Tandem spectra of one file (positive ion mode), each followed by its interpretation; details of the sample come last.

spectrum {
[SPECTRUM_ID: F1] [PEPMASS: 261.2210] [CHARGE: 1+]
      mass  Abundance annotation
   93.0698         19 C7H9+ (loss of C11H20O)
   95.0855         16 C7H11+ (loss of C11H18O)
  105.0700         16 C8H9+ (loss of C10H20O)
  109.1010         14 C8H13+ (loss of C10H16O)
  119.0853         14 C9H11+ (loss of C9H18O)
  121.1012         29
  135.1164         24 C10H15+ (loss of C8H14O)
  145.1010         19 C11H13+ (loss of C7H16O)
  147.1168         16 C11H15+ (loss of C7H14O)
  225.0912         16
  243.1012         35
  243.1382         15
  243.2107         26 C18H27+ (loss of H2O)
  261.2216        100 C18H29O+ (precursor)
}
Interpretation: The ion is C18H29O+. (p = 1.00). Elutes at 223 s.

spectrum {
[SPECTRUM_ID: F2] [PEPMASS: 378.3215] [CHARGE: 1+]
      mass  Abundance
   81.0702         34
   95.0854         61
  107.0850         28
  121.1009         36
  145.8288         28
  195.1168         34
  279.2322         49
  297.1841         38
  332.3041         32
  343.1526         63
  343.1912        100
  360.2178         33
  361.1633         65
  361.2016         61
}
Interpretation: Fragments with one fitting formula: 107.0850 C8H11+, 95.0854 C7H11+, 81.0702 C6H9+. Elutes at 224 s.

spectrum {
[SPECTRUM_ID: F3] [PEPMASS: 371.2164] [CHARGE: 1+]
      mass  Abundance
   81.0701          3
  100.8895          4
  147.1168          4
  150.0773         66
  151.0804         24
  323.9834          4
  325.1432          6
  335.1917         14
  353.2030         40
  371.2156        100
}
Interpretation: Fragments with one fitting formula: 147.1168 C11H15+, 81.0701 C6H9+. Elutes at 224 s.

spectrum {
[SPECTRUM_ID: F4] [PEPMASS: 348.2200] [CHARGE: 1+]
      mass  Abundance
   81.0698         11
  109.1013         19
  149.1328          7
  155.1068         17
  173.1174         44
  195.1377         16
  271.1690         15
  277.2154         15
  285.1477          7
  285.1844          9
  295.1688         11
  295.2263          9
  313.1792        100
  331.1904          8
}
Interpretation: Fragments with one fitting formula: 149.1328 C11H17+, 109.1013 C8H13+, 81.0698 C6H9+. Elutes at 225 s.

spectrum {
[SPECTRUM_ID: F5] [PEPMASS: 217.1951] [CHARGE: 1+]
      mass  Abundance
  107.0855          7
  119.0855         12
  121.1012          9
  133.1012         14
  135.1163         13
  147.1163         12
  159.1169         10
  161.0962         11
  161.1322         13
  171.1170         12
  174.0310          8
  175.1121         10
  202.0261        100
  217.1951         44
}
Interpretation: The ion is C16H25+. Elutes at 235 s.

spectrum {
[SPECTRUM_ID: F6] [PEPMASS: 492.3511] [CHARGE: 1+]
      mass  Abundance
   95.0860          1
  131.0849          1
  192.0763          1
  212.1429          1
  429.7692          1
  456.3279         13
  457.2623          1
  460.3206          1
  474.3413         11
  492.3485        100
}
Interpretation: Candidate ion formulas, none certain: C29H50NO3S+, score 0.65. Top candidate: [M+H]+ of C29H49NO3S. Under C29H50NO3S+: fragment formulas: 474.3413 C29H48NO2S+, 456.3279 C29H46NOS+, 212.1429 C15H18N+, 131.0849 C10H11+, 95.0860 C7H11+. Losses from the precursor: H2O to 474.3413, 2 H2O to 456.3279. Elutes at 235 s.

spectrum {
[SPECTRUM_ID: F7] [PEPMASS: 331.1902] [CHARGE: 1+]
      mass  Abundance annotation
   81.0700         14    C6H9+
   93.0699         16    C7H9+
   95.0854         20   C7H11+
  107.0854         17   C8H11+
  109.1010         15   C8H13+
  119.0856         14   C9H11+
  121.1012         25
  135.1171         26 C10H15+ (loss of C10H12O4)
  203.1067         62 C13H15O2+ (loss of C7H12O2)
  277.2161         40
  295.2269         31
  299.1637         79 C19H23O3+ (loss of CH4O)
  313.1788         19 C20H25O3+ (loss of H2O)
  331.1892        100 C20H27O4+ (precursor)
}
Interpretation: Ion C20H27O4+, likely [M+H]+ of C20H26O4; structure open. (p = 0.70). Elutes at 237 s.
Structure candidates for C20H26O4 [M+H]+, most likely first: 15-Hydroxy-7-oxodehydroabietic acid, CC(C)(O)c1ccc2c(c1)C(=O)CC1C(C)(C(=O)O)CCCC21C, p=0.06; C=C1C(=O)C23CCC4C(C(=O)OC)CC(=O)CC4(C)C2CCC1C3, p=0.06; C=C1CCC2C(C)(C(=O)O)CCCC2(C)C1C=C1OC(=O)C=C1C, p=0.04; not listed, p=0.84

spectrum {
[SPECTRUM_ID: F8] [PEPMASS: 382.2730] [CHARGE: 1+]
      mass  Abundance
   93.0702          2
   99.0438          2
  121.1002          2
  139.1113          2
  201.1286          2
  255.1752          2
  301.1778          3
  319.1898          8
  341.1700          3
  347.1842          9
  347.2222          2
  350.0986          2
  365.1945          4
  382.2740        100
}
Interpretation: Fragments with one fitting formula: 93.0702 C7H9+. Elutes at 239 s.

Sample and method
Organisms in the study include: Pseudomonas, Bacillus, Melon
MS platform: Q Exactive
Material: soil
Treatment: uninoculated control
Dataset: bacterized plants
Tags: Bacterized plants
Repository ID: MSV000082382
